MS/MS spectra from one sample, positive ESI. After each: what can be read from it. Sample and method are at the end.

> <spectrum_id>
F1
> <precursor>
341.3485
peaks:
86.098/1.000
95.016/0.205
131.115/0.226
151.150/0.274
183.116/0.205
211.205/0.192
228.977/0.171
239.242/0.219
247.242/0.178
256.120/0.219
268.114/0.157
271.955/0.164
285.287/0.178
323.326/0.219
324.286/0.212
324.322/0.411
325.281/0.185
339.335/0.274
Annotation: Losses from the precursor: NH3 to 324.322, C4H8 to 285.287. Small ions: 86.098 C5H12N+. Ranked ion formulas (unconfirmed): C21H45N2O+, score 0.36. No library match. Retention 344 s.

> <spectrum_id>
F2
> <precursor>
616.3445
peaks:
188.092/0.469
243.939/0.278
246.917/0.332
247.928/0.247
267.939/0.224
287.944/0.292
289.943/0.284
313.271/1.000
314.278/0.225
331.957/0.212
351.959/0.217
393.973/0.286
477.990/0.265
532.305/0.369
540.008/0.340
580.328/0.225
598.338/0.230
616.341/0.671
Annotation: Best ion formula, uncertain: C27H55NO12P+. Much of the strong signal is not assigned to this ion. Retention 340 s.

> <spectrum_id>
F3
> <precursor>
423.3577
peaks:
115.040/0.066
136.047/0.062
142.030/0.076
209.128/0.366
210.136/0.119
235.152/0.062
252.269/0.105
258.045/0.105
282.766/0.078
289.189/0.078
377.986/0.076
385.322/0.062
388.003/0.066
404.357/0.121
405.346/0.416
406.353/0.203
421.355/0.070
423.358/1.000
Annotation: Losses from the precursor: H2O to 405.346. Ranked ion formulas (unconfirmed): C25H47N2O3+, score 0.81. Top candidate: [M+H]+ of C25H46N2O3. Under C25H47N2O3+: peaks explained: 405.346 C25H45N2O2+, 252.269 C17H34N+, 209.128 C11H17N2O2+, 115.040 C5H7O3+. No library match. Retention 348 s.

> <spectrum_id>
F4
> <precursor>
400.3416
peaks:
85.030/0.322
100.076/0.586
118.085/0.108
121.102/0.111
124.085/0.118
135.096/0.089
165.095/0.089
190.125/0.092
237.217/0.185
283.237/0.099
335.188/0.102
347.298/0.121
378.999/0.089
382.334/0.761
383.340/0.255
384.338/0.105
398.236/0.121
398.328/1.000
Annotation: Composition C23H46NO4+; not identified further. Retention 352 s.
Peak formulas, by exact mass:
  382.334: C23H44NO3+ (loss of H2O)
  121.102: C9H13+
  118.085: C5H12NO2+
  100.076: C5H10NO+
  85.030: C4H5O2+

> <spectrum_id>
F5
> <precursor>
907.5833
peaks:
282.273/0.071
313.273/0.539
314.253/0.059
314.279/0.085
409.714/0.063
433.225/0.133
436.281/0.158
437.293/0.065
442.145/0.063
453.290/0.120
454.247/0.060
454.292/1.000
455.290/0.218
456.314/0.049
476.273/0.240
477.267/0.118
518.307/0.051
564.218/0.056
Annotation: Best ion formula, uncertain: C42H89N2O14P2+. This scan alone may not settle the call. Retention 355 s.
Peak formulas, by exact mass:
  518.307: C22H49NO10P+

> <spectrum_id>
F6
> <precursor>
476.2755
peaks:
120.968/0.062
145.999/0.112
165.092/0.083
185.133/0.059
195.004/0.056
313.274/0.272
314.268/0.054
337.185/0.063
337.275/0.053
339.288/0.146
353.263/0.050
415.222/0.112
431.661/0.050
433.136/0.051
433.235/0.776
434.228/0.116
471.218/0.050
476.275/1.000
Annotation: A weak lead: LPE 16:0, C21H44NO7P, [M+Na]+. Retention 352 s.
Peak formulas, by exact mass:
  476.275: precursor
  434.228: C18H38NNaO7P+ (loss of C3H6)
  433.235: C19H39NaO7P+ (loss of C2H5N)
  415.222: C19H37NaO6P+ (loss of C2H7NO)
  353.263: C19H38NaO4+
  339.288: C19H40NaO3+
  314.268: C18H36NO3+
  313.274: C19H37O3+
  185.133: C14H17+
  165.092: C10H13O2+
  120.968: C2H2O4P+

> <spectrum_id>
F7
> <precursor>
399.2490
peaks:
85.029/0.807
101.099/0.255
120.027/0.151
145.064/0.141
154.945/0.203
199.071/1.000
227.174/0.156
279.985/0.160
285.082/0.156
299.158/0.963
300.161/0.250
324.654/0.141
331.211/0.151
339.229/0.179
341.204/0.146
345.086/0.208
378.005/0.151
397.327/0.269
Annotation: Tentatively Tri(butoxyethyl)phosphate, CCCCOCCOP(=O)(OCCOCCCC)OCCOCCCC (C18H39O7P, [M+H]+). Likely class: Organic phosphoric acids and derivatives. Retention 358 s.
Peak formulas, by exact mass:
  341.204: C15H34O6P+ (loss of C3H6O)
  339.229: C16H36O5P+ (loss of C2H4O2)
  299.158: C12H28O6P+
  199.071: C6H16O5P+
  145.064: C10H9O+
  85.029: C4H5O2+
Candidates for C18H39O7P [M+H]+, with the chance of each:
  Tri(butoxyethyl)phosphate, CCCCOCCOP(=O)(OCCOCCCC)OCCOCCCC 56%
  tris[1-(2-methylpropoxy)ethyl] phosphate, CC(C)COC(C)OP(=O)(OC(C)OCC(C)C)OC(C)OCC(C)C 4%
  tris[2-(2-methylpropoxy)ethyl] phosphate, CC(C)COCCOP(=O)(OCCOCC(C)C)OCCOCC(C)C 3%
  not listed 37%

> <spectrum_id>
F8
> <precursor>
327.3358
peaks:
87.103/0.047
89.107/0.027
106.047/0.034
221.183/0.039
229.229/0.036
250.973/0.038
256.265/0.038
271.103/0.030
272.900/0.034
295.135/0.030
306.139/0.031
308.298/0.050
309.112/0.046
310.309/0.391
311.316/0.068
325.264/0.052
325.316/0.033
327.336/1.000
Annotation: Ion C20H43N2O+, likely [M+H]+ of C20H42N2O; structure open. Retention 342 s.
Peak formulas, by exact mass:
  327.336: precursor
  310.309: C20H40NO+ (loss of NH3)
  256.265: C16H34NO+ (loss of C4H9N)
  229.229: C13H29N2O+ (loss of C7H14)
  89.107: C4H13N2+
Candidates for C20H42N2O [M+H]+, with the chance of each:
  N-(2-aminoethyl)octadecanamide, CCCCCCCCCCCCCCCCCC(=O)NCCN 8%
  palmitoylputrescine, CCCCCCCCCCCCCCCC(=O)NCCCCN 7%
  4-amino-N-hexadecylbutanamide, CCCCCCCCCCCCCCCCNC(=O)CCCN 4%
  not listed 81%

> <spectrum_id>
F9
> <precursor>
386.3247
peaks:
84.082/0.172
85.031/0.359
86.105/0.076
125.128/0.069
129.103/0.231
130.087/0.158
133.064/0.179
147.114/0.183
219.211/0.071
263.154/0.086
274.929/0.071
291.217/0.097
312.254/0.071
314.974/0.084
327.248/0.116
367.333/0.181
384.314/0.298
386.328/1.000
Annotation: Best ion formula, uncertain: C22H44NO4+. This scan alone may not settle the call. Retention 344 s.

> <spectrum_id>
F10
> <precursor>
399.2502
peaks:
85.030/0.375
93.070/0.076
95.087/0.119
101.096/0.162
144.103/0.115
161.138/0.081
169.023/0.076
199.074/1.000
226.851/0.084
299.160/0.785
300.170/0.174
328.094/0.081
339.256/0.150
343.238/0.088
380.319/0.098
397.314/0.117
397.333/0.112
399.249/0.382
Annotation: Best ion formula, uncertain: C18H40O7P+. Retention 356 s.
Peak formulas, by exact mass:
  399.249: precursor
  299.160: C12H28O6P+
  101.096: C6H13O+
  95.087: C7H11+
  93.070: C7H9+
  85.030: C4H5O2+

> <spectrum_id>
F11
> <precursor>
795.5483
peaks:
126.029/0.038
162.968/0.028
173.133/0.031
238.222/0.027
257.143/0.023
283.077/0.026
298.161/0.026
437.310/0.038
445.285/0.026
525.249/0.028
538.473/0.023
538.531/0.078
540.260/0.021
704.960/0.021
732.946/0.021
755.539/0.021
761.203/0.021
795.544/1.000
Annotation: Best ion formula, uncertain: C39H80NaO14+. This ion alone may not settle the call. Retention 342 s.

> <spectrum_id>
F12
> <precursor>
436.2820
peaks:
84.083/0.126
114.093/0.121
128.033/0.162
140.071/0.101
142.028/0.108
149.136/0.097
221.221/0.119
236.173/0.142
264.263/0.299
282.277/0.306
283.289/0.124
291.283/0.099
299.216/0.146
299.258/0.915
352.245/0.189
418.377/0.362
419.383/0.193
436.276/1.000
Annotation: Best ion formula, uncertain: C21H43NO6P+. This scan alone may not settle the call. Retention 340 s.
Peak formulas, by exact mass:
  436.276: precursor
  299.258: C18H35O3+
  282.277: C18H36NO+
  140.071: C7H10NO2+
  128.033: C5H6NO3+

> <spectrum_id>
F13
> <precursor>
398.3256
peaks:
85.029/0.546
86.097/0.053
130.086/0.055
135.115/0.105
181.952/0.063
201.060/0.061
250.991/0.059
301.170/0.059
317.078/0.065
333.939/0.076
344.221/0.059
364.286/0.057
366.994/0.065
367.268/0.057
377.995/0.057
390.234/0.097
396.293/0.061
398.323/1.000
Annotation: Best ion formula, uncertain: C23H44NO4+. Retention 348 s.

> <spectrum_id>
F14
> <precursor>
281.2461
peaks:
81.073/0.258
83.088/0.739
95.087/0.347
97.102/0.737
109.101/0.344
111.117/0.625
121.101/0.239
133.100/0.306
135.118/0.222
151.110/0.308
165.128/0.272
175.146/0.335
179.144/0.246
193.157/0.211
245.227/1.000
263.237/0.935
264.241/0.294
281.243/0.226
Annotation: Ion C18H33O2+, likely [M+H]+ of C18H32O2; structure open. Retention 358 s.
Peak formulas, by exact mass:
  263.237: C18H31O+ (loss of H2O)
  245.227: C18H29+ (loss of 2 H2O)
  193.157: C13H21O+ (loss of C5H12O)
  179.144: C12H19O+
  165.128: C11H17O+
  151.110: C10H15O+
  135.118: C10H15+
  133.100: C10H13+
  121.101: C9H13+
  111.117: C8H15+
  109.101: C8H13+
  97.102: C7H13+
  95.087: C7H11+

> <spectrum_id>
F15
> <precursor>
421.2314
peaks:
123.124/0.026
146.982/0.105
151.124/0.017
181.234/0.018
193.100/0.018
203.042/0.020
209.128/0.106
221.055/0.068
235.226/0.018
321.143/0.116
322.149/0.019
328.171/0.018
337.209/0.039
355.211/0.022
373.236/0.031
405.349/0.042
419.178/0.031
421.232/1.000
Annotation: Tentatively Tri(butoxyethyl)phosphate, CCCCOCCOP(=O)(OCCOCCCC)OCCOCCCC (C18H39O7P, [M+Na]+). Retention 358 s.
Peak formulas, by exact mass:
  421.232: precursor
  373.236: C16H38O7P+ (loss of C2HNa)
  337.209: C16H34O5P+ (loss of C2H5NaO2)
  321.143: C12H27NaO6P+
  203.042: C6H13NaO4P+
Candidates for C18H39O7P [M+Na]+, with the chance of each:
  Tri(butoxyethyl)phosphate, CCCCOCCOP(=O)(OCCOCCCC)OCCOCCCC 62%
  not listed 38%

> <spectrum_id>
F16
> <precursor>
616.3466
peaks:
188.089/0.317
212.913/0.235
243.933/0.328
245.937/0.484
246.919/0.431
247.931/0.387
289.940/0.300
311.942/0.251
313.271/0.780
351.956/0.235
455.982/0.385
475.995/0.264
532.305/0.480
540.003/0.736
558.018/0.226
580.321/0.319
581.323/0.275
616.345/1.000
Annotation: Best ion formula, uncertain: C27H55NO12P+. This scan alone may not settle the call. Much of the strong signal is not assigned to this ion. Retention 341 s.

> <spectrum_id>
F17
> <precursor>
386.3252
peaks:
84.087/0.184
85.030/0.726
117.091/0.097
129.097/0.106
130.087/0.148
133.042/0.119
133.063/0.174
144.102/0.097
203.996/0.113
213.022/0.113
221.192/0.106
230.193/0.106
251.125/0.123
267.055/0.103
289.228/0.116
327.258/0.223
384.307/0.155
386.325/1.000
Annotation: Best ion formula, uncertain: C22H44NO4+. Retention 345 s.

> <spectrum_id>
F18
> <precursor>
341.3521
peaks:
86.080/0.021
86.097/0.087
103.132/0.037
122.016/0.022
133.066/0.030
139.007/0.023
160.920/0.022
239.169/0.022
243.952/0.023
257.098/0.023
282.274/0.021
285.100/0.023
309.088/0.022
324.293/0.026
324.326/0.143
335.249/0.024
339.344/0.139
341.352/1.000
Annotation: Composition C21H45N2O+; not identified further. This scan alone may not settle the call. Retention 346 s.

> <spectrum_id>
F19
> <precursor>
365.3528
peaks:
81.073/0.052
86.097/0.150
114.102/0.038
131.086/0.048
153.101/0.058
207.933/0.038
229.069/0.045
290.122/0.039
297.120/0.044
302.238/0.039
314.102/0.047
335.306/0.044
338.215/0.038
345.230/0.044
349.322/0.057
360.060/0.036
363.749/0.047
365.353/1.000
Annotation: Small ions: 86.097 C5H12N+. Ranked ion formulas (unconfirmed): C23H45N2O+, score 0.13. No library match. Retention 349 s.

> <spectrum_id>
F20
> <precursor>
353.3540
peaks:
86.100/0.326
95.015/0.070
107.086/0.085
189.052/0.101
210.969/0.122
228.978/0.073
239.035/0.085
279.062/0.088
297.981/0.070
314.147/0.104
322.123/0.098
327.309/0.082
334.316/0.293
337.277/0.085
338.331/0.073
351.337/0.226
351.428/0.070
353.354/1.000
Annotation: Small ions: 107.086 C8H11+. No formula scored well. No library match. Retention 343 s.

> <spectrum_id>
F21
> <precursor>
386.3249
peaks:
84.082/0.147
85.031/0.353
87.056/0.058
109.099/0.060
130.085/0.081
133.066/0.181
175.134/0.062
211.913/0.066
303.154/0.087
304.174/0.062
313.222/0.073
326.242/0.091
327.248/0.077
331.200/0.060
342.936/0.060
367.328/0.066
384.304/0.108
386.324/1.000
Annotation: Best ion formula, uncertain: C22H44NO4+. This scan alone may not settle the call. Retention 344 s.

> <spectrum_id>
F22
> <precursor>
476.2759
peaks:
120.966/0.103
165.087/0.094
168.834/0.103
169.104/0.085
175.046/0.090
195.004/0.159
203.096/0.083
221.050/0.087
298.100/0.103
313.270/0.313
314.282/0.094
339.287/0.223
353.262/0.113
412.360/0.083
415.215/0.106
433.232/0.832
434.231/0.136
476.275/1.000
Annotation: A weak lead: LPE 16:0, C21H44NO7P, [M+Na]+. Retention 351 s.
Peak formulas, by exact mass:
  476.275: precursor
  434.231: C18H38NNaO7P+ (loss of C3H6)
  433.232: C19H39NaO7P+ (loss of C2H5N)
  353.262: C19H38NaO4+
  339.287: C19H40NaO3+
  313.270: C19H37O3+
  298.100: C8H22NNaO7P+
  165.087: C8H14NaO2+

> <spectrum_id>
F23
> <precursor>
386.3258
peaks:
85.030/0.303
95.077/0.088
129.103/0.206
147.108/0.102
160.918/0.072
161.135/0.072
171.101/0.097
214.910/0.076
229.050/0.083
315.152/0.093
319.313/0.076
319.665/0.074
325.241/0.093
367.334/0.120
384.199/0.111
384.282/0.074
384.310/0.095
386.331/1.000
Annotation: Small ions: 129.103 C6H13N2O+. No formula scored well. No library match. Retention 343 s.

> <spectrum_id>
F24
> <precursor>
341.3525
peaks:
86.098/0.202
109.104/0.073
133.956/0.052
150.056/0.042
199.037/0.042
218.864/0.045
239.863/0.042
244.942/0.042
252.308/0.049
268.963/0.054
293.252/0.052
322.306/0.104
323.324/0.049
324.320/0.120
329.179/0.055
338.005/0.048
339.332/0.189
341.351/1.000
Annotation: Composition C21H45N2O+; not identified further. This scan alone may not settle the call. Retention 345 s.

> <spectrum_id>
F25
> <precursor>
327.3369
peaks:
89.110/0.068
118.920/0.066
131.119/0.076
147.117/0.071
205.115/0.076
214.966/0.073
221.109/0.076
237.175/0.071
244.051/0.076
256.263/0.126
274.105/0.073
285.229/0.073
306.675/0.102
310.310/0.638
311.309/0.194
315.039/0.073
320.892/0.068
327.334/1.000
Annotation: [M+H]+ of C20H42N2O; a weak lead is palmitoylputrescine, CCCCCCCCCCCCCCCC(=O)NCCCCN or something close to it. Retention 341 s.

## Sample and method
Organism: Homo sapiens
Acquired on: impact
Sample: extract: ethanol-water (9:1); material: feces; clinical group: healthy; method: C18 reverse phase, ESI positive, Maxis Impact HD; time: day 6
Title: Malawi Legume Study
Keywords: Stool, metabolomics
Accession: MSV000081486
